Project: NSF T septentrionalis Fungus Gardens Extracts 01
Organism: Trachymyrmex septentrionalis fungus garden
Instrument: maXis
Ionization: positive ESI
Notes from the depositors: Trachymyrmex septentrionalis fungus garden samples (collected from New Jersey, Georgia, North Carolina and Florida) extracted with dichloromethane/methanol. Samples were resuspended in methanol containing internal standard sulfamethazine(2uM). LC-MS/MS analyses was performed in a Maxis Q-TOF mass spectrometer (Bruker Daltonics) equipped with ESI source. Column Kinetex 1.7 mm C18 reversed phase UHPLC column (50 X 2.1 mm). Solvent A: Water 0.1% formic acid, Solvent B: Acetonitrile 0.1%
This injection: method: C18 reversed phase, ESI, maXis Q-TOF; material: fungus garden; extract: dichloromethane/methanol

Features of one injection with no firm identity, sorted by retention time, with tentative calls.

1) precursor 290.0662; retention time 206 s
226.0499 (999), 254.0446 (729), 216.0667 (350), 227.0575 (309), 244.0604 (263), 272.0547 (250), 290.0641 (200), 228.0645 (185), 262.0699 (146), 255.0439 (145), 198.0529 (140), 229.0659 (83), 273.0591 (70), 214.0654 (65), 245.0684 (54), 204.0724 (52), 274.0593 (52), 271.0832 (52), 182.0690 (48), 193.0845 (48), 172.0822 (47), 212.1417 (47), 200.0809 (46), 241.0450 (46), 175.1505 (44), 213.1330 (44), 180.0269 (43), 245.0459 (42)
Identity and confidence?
Ion C14H12NO6+, likely [M+H]+ of C14H11NO6; structure open. Estimated probability 0.80.
Peaks:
  290.0641: precursor
  272.0547: C14H10NO5+ loss of H2O
  262.0699: C13H12NO5+ loss of CO
  254.0446: C14H8NO4+ loss of 2 H2O
  244.0604: C13H10NO4+ loss of CH2O2
  228.0645: C13H10NO3+ loss of CH2O3
  227.0575: C13H9NO3+•
  226.0499: C13H8NO3+ loss of CH2O2 + H2O
Structure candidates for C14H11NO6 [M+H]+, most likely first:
  Dianthramine, O=C(O)c1ccc(O)cc1Nc1cc(O)ccc1C(=O)O 0.07
  Incarxanthone D, O=C1NC2Cc3oc4cccc(O)c4c(=O)c3C1(O)C2O 0.03
  other 0.90

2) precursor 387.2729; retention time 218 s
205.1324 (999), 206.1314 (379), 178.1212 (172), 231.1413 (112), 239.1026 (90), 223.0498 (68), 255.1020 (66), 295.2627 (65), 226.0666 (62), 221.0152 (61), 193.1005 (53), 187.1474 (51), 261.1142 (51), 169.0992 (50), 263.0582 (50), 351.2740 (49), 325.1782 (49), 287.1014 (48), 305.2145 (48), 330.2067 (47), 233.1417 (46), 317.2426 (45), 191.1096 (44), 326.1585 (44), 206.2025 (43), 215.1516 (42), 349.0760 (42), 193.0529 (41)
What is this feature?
Ion formula C20H36N4NaO2+; adduct and structure open. This scan alone may not settle the call. Estimated probability 0.96.
Peaks:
  215.1516: C12H20N2Na+
  205.1324: C12H17N2O+
  193.1005: C15H13+
  187.1474: C14H19+
  178.1212: C9H14N4+•

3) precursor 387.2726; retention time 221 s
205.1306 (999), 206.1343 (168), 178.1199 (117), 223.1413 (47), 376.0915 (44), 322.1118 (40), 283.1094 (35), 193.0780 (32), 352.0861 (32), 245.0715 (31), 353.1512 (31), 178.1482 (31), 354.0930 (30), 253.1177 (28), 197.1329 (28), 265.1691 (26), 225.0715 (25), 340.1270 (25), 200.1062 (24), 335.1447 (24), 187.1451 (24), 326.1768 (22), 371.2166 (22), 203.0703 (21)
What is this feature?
Ion formula probably C20H36N4NaO2+. This scan alone may not settle the call. Estimated probability 0.76.
Peaks:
  223.1413: C10H20N2NaO2+
  205.1306: C10H18N2NaO+
  178.1199: C9H17NNaO+

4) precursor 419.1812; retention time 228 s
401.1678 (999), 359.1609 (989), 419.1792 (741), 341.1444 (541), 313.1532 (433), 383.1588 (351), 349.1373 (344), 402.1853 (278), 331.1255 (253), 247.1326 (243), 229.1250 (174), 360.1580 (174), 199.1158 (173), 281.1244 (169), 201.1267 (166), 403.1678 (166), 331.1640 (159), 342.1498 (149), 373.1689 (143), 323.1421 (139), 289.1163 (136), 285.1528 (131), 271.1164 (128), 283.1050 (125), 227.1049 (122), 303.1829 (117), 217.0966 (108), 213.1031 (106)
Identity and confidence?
Ion formula probably C21H27N2O7+.

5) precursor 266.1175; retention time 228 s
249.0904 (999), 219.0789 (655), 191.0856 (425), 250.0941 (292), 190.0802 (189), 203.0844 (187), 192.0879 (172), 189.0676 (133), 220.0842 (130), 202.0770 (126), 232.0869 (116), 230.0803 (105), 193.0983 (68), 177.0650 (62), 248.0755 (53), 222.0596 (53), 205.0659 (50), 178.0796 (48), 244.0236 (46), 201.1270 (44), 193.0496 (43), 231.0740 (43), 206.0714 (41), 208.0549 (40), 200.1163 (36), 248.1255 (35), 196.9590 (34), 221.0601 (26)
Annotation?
Ion formula probably C17H16NO2+. This spectrum alone may not be enough to confirm it.

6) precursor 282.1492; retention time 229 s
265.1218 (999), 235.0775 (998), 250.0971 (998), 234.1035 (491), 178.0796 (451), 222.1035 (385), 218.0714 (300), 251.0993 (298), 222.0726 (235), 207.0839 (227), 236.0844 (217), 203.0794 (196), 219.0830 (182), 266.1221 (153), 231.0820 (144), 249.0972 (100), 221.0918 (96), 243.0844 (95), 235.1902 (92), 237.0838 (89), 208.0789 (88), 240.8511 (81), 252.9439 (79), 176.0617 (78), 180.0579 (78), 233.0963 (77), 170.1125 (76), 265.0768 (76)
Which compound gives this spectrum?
Ion formula C18H20NO2+; adduct and structure open. This scan alone may not settle the call.

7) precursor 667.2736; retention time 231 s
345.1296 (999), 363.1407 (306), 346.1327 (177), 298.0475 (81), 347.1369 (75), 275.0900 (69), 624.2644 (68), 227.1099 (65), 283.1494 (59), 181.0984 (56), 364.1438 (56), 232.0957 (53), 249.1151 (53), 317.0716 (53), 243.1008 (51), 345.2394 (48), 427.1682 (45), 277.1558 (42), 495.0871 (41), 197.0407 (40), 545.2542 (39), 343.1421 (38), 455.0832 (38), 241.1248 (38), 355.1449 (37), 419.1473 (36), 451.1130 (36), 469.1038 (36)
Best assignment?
Ion formula probably C34H44NaO12+. This scan alone may not settle the call. Estimated probability 0.70.
Peaks:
  495.0871: C23H20NaO11+
  363.1407: C17H24NaO7+
  345.2394: C20H34NaO3+
  345.1296: C17H22NaO6+
  317.0716: C9H17O12+
  277.1558: C18H22NaO+
  243.1008: C15H15O3+

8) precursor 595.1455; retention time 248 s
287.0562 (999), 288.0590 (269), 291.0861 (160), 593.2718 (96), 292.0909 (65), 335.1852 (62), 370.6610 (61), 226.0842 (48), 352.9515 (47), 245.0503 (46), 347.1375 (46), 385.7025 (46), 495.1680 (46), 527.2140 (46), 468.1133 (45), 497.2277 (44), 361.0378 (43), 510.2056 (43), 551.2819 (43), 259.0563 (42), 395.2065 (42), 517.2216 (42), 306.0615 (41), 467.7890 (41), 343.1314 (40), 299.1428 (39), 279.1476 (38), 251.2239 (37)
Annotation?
Ion C30H27O13+, likely [M+H]+ of C30H26O13; structure open. Estimated probability 0.80.
Peaks:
  343.1314: C23H19O3+
  291.0861: C15H15O6+
  287.0562: C15H11O6+
  245.0503: C6H13O10+

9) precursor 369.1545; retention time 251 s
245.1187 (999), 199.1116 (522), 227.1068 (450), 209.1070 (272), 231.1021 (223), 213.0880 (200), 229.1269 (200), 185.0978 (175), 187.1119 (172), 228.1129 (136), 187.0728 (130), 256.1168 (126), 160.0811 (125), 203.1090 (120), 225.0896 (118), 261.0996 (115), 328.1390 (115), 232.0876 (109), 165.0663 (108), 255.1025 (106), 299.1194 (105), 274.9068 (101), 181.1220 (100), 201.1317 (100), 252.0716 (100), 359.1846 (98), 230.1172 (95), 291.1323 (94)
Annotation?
Ion formula probably C18H25O8+.

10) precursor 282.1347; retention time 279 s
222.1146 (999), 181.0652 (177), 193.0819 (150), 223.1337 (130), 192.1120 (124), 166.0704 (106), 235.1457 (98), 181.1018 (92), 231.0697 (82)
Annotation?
Ion formula probably C14H20NO5+. This scan alone may not settle the call.

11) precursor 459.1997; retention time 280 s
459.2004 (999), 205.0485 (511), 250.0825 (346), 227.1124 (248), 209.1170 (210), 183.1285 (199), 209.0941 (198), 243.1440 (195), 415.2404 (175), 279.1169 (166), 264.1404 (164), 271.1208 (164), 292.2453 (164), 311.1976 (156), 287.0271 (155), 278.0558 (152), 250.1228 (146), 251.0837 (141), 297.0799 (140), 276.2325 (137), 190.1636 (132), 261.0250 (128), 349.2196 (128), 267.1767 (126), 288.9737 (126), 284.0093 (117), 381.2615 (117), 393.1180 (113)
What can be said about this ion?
Ion formula probably C23H32NaO8+. Another ion of the same compound would help confirm this. Some main peaks are unassigned, so the spectrum may be mixed.

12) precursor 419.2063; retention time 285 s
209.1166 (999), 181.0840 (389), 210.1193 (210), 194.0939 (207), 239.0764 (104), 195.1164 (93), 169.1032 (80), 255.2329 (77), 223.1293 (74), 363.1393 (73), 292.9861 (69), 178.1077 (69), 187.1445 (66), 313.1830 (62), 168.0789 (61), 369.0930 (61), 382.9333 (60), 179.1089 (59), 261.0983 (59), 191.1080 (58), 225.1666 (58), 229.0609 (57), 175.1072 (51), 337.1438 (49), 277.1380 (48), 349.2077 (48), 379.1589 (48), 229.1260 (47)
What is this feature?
Ion C23H31O7+, likely [M+H]+ of C23H30O7; structure open. Estimated probability 0.82.
Peaks:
  337.1438: C21H21O4+ loss of C2H10O3
  209.1166: C12H17O3+
  195.1164: C15H15+
  194.0939: C11H14O3+•
Structure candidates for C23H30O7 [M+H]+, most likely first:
  COc1cc(CC(C)Oc2c(OC)cc(C=CCO)cc2OC)cc(OC)c1OC 0.16
  other 0.84

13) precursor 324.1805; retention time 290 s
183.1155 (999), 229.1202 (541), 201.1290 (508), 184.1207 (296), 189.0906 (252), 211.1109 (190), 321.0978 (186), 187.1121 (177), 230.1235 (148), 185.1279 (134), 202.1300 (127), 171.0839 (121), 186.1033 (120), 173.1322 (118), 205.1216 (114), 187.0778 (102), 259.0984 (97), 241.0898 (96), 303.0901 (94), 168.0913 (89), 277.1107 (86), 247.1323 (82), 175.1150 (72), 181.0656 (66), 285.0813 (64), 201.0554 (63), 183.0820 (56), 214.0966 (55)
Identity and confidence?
Ion formula C17H26NO5+; adduct and structure open. This scan alone may not settle the call.

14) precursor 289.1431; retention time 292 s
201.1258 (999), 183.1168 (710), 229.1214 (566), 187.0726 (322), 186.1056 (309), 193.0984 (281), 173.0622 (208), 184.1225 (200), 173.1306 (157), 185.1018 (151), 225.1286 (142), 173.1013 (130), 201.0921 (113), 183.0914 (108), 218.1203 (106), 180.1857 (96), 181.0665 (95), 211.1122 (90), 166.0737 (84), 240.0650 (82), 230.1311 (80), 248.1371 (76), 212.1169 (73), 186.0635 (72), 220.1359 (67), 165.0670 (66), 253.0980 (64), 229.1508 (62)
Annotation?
Ion C17H21O4+, likely [M+H]+ of C17H20O4; structure open.

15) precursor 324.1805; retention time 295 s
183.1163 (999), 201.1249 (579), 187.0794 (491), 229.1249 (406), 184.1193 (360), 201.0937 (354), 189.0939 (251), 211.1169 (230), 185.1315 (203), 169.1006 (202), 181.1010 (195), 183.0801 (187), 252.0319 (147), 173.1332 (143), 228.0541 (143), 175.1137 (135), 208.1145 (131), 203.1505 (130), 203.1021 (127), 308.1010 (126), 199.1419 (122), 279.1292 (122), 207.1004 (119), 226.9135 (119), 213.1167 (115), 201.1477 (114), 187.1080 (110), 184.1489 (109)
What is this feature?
Ion C17H26NO5+, likely [M+NH4]+ of C17H22O5; structure open. Some main peaks are unassigned, so the spectrum may be mixed.
